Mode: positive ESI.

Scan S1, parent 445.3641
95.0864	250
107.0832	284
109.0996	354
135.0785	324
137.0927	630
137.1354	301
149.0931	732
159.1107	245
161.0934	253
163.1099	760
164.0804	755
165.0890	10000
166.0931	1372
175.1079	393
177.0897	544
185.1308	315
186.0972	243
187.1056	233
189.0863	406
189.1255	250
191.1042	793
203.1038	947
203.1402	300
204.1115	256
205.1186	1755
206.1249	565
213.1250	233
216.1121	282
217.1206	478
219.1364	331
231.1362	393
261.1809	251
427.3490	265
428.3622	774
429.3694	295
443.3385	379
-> Composition C29H49O3+; not identified further. A better scan would help confirm this. Much of the strong signal is not assigned to this ion. Eluted at 13.2 min.

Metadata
The study covers: Homo sapiens, Rattus norvegicus
Instrument: maXis
Preparation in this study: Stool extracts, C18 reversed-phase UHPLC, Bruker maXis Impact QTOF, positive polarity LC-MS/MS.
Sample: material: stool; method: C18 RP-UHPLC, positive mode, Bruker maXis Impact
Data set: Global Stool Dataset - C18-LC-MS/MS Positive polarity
Tags: Stool
